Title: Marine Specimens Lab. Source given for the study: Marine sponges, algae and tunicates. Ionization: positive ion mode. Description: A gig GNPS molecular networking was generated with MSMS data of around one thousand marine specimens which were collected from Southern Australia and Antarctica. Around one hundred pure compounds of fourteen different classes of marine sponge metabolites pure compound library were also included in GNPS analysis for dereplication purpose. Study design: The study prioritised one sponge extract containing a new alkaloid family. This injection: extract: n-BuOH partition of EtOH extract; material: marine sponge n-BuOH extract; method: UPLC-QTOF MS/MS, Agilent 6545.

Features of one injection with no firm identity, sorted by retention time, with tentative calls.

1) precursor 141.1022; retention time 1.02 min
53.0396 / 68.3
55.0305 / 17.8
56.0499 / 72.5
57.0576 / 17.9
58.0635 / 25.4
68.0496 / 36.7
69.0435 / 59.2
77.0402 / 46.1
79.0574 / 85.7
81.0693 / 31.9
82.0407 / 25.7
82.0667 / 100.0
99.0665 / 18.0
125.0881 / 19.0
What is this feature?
C7H13N2O+; most likely C7H12N2O as [M+H]+. No structure assigned.
Peak formulas, by exact mass: 81.0693 = C6H9+; 69.0435 = C3H5N2+; 68.0496 = C4H6N+; 56.0499 = C3H6N+; 55.0305 = C2H3N2+; 53.0396 = C4H5+

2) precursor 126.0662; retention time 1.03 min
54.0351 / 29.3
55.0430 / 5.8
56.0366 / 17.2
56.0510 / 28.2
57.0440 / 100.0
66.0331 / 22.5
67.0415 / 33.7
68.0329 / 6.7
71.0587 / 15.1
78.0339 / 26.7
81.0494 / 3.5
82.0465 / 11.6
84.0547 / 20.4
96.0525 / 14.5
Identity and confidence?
C5H8N3O+; most likely C5H7N3O as [M+H]+. No structure assigned.
Peak formulas, by exact mass: 84.0547 = C3H6N3+; 66.0331 = C4H4N+; 57.0440 = C2H5N2+; 54.0351 = C3H4N+

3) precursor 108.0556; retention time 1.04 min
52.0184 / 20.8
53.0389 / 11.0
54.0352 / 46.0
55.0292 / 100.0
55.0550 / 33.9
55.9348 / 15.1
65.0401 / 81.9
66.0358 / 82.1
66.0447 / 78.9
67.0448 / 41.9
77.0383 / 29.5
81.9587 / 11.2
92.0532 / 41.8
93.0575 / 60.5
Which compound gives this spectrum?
The ion is C5H6N3+. This ion alone may not settle the call. Much of the strong signal is not assigned to this ion.

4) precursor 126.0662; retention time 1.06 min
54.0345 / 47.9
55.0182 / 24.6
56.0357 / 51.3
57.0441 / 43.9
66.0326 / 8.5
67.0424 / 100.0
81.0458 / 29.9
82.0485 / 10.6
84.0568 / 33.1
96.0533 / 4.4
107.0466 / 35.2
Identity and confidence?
C5H8N3O+; most likely C5H7N3O as [M+H]+. No structure assigned.
Peak formulas, by exact mass: 81.0458 = C4H5N2+; 66.0326 = C4H4N+; 57.0441 = C2H5N2+; 55.0182 = C3H3O+; 54.0345 = C3H4N+

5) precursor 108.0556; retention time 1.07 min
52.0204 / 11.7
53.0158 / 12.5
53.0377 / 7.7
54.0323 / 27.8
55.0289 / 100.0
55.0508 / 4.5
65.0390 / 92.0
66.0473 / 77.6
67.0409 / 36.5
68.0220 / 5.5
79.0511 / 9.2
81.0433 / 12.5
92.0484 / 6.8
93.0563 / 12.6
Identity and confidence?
The ion is C5H6N3+.

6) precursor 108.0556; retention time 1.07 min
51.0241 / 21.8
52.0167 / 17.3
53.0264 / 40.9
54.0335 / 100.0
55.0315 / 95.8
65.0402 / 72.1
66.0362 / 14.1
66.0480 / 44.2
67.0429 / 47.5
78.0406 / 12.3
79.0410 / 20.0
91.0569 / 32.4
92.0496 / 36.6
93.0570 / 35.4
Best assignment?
The ion is C5H6N3+. This ion alone may not settle the call. Much of the strong signal is not assigned to this ion.

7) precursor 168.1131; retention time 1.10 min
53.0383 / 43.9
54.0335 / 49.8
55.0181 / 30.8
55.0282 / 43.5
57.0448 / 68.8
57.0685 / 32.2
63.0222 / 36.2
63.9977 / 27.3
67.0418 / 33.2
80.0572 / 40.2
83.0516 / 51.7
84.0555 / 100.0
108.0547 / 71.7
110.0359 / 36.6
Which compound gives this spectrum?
C8H14N3O+; most likely C8H13N3O as [M+H]+. No structure assigned. This scan alone may not settle the call.
Peak formulas, by exact mass: 110.0359 = C4H4N3O+; 108.0547 = C5H6N3+; 84.0555 = C3H6N3+; 63.0222 = C5H3+; 57.0685 = C4H9+; 57.0448 = C2H5N2+; 55.0282 = C2H3N2+; 55.0181 = C3H3O+; 54.0335 = C3H4N+; 53.0383 = C4H5+
Chance of each structure for C8H13N3O [M+H]+: CC(C)CC(=O)c1cnc(N)[nH]1 (in silico): 0.11; none of these: 0.89

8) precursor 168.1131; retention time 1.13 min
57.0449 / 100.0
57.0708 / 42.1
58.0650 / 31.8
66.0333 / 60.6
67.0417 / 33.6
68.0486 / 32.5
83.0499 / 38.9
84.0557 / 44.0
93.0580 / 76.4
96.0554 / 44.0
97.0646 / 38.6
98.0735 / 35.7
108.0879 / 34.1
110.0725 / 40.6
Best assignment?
C8H14N3O+; most likely C8H13N3O as [M+H]+. No structure assigned. This scan alone may not settle the call.
Peak formulas, by exact mass: 97.0646 = C6H9O+; 96.0554 = C4H6N3+; 84.0557 = C3H6N3+; 83.0499 = C5H7O+; 68.0486 = C4H6N+; 66.0333 = C4H4N+; 58.0650 = C3H8N+; 57.0708 = C4H9+; 57.0449 = C2H5N2+
Chance of each structure for C8H13N3O [M+H]+: CC(C)CC(=O)c1cnc(N)[nH]1 (in silico): 0.11; none of these: 0.89

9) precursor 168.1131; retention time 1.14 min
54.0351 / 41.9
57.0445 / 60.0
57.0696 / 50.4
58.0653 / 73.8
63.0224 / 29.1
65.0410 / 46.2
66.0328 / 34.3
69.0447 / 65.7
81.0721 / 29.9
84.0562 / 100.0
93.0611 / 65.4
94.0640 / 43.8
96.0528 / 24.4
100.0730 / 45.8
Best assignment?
Tentative composition C8H14N3O+.
Peak formulas, by exact mass: 94.0640 = C6H8N+; 84.0562 = C3H6N3+; 69.0447 = C3H5N2+; 66.0328 = C4H4N+; 63.0224 = C5H3+; 58.0653 = C3H8N+; 57.0696 = C4H9+; 57.0445 = C2H5N2+; 54.0351 = C3H4N+

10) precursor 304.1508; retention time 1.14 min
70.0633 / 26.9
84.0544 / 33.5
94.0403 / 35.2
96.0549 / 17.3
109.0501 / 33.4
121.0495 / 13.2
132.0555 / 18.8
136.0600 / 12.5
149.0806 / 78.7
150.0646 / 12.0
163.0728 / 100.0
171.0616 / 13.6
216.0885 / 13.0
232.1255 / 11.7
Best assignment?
Tentative composition C17H22NO4+. This scan alone may not settle the call.

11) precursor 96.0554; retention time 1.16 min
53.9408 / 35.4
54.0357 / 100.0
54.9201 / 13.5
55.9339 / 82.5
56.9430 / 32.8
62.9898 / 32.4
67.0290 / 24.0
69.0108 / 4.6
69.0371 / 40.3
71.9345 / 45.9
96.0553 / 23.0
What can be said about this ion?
Tentative composition C4H6N3+. Much of the strong signal is not assigned to this ion.

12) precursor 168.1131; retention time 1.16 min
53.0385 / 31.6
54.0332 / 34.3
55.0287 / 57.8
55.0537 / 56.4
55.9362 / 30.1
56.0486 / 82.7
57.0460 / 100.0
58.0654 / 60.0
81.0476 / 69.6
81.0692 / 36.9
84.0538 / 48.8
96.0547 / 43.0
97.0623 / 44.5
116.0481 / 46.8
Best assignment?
C8H14N3O+; most likely C8H13N3O as [M+H]+. No structure assigned. This scan alone may not settle the call.
Peak formulas, by exact mass: 96.0547 = C4H6N3+; 81.0692 = C6H9+; 58.0654 = C3H8N+; 57.0460 = C2H5N2+; 56.0486 = C3H6N+; 55.0537 = C4H7+; 55.0287 = C2H3N2+; 54.0332 = C3H4N+; 53.0385 = C4H5+
Chance of each structure for C8H13N3O [M+H]+: CC(C)CC(=O)c1cnc(N)[nH]1 (in silico): 0.11; none of these: 0.89

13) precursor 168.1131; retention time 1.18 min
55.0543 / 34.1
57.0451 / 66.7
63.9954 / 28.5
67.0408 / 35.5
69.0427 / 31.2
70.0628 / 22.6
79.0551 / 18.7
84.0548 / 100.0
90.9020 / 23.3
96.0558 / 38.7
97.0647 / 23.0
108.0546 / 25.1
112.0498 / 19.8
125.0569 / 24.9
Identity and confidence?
C8H14N3O+; most likely C8H13N3O as [M+H]+. No structure assigned. This scan alone may not settle the call.
Peak formulas, by exact mass: 112.0498 = C4H6N3O+; 108.0546 = C5H6N3+; 97.0647 = C6H9O+; 96.0558 = C4H6N3+; 84.0548 = C3H6N3+; 79.0551 = C6H7+; 57.0451 = C2H5N2+; 55.0543 = C4H7+
Chance of each structure for C8H13N3O [M+H]+: CC(C)CC(=O)c1cnc(N)[nH]1 (in silico): 0.11; none of these: 0.89

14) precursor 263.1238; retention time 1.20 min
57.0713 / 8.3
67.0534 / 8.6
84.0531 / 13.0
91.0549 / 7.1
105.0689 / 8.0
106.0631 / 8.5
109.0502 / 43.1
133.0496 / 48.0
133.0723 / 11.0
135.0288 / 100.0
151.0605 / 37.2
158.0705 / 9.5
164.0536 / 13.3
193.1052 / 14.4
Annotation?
Small ions: 91.0549 C7H7+, 57.0713 C4H9+. No formula scored well. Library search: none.

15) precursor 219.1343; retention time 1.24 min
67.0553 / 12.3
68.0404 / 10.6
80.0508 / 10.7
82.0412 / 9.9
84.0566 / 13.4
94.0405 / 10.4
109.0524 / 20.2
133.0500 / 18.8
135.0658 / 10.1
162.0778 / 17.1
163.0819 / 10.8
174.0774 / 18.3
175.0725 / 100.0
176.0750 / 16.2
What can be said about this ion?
Neutral losses: C2H7N to 174.0774. Small ions: 67.0553 C5H7+. Formula candidates: C9H19N2O4+ 0.12. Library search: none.
